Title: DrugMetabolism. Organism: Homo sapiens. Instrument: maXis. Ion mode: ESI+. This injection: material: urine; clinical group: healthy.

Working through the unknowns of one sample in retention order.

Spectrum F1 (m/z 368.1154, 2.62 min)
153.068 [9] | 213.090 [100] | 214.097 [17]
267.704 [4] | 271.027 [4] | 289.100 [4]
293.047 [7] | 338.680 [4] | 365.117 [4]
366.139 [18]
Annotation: Candidate ion formulas, none certain: C17H22NO6S+ (score 0.28, explains 59%). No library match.

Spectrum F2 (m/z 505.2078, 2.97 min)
142.075 [11] | 159.023 [21] | 213.090 [15] C14H13O2+
233.996 [10] | 293.149 [17] | 295.208 [10]
311.160 [11] C20H23O3+ loss of C6H10O7 | 329.175 [100] C20H25O4+ loss of C6H8O6 | 330.182 [43]
336.071 [11]
Annotation: C26H33O10+; most likely C26H32O10 as [M+H]+. No structure assigned. A better scan would help confirm this.

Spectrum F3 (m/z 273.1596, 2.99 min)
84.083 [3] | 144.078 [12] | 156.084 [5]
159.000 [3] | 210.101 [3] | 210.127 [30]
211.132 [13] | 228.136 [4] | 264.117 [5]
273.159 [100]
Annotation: Best ion formula, uncertain: C16H21N2O2+.

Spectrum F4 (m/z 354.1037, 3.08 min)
127.043 [8] | 171.056 [9] | 189.054 [16] C11H9O3+ loss of C5H11NO3S
204.794 [9] | 234.084 [8] | 242.046 [8] C10H12NO4S+ loss of C6H8O2
273.068 [8] | 274.145 [82] C16H20NO3+ loss of SO3 | 334.287 [10]
354.100 [100] C16H20NO6S+ precursor
Annotation: C16H20NO6S+; most likely C16H19NO6S as [M+H]+. No structure assigned. A better scan would help confirm this.
Candidates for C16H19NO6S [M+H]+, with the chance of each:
  O=C(C=CC=Cc1ccc(OS(=O)(=O)O)c(O)c1)N1CCCCC1 (in silico), p=7%
  O=C(C=CC=Cc1ccc(O)c(OS(=O)(=O)O)c1)N1CCCCC1 (in silico), p=6%
  something else, p=87%
